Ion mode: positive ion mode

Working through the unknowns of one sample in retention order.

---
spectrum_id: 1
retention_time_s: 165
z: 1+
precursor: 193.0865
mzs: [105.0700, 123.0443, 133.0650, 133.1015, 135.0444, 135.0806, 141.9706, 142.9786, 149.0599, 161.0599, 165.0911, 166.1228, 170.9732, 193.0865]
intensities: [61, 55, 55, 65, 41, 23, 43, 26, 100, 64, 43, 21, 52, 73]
Neutral losses: CO to 165.0911, CH4O to 161.0599, C2H4O2 to 133.0650. Small ions: 135.0806 C9H11O+, 133.1015 C10H13+, 123.0443 C7H7O2+, 105.0700 C8H9+. No formula scored well. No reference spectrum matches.

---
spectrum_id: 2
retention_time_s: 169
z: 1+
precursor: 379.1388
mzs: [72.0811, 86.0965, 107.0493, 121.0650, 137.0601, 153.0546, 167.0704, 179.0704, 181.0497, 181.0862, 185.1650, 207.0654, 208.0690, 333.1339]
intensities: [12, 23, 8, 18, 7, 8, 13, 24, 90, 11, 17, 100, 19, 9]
Small ions: 153.0546 C8H9O3+, 137.0601 C8H9O2+, 121.0650 C8H9O+, 107.0493 C7H7O+, 86.0965 C5H12N+, 72.0811 C4H10N+. Often a marker: 86.0965 (leucine or isoleucine immonium); isomers are possible. No formula scored well. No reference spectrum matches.

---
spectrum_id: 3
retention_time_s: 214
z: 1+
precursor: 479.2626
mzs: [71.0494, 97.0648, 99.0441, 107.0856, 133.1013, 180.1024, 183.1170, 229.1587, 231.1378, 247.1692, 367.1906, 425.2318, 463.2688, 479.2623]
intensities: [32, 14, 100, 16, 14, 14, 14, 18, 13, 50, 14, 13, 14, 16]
Best ion formula, uncertain: C26H39O8+. This ion alone may not settle the call. Estimated probability 0.76.
Annotated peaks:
  479.2623 C26H39O8+ precursor
  425.2318 C26H33O5+ (loss of 3 H2O)
  367.1906 C23H27O4+ (loss of C3H12O4)
  247.1692 C16H23O2+
  231.1378 C15H19O2+
  229.1587 C16H21O+
  183.1170 C14H15+
  133.1013 C10H13+
  107.0856 C8H11+
  99.0441 C5H7O2+
  97.0648 C6H9O+
  71.0494 C4H7O+

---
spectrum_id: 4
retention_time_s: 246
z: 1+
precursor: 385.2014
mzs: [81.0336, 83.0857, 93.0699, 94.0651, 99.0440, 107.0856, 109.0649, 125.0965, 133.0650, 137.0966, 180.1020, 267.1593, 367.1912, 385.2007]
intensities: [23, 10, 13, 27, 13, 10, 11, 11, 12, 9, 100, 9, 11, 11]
Neutral losses: H2O to 367.1912. Small ions: 137.0966 C9H13O+, 125.0965 C8H13O+, 109.0649 C7H9O+, 107.0856 C8H11+, 99.0440 C5H7O2+, 94.0651 C6H8N+, 93.0699 C7H9+, 83.0857 C6H11+, 81.0336 C5H5O+. No formula scored well. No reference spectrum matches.

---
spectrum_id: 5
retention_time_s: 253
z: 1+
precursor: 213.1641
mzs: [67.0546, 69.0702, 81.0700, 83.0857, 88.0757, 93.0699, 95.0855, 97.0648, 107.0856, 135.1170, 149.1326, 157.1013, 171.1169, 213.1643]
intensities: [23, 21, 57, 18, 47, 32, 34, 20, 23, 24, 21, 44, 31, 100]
Best ion formula, uncertain: C16H21+. Estimated probability 0.63.
Annotated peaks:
  213.1643 C16H21+ precursor
  171.1169 C13H15+ (loss of C3H6)
  157.1013 C12H13+ (loss of C4H8)
  149.1326 C11H17+ (loss of C5H4)
  135.1170 C10H15+ (loss of C6H6)
  107.0856 C8H11+ (loss of C8H10)
  95.0855 C7H11+ (loss of C9H10)
  93.0699 C7H9+ (loss of C9H12)
  83.0857 C6H11+ (loss of C10H10)
  81.0700 C6H9+ (loss of C10H12)
  69.0702 C5H9+ (loss of C11H12)
  67.0546 C5H7+ (loss of C11H14)
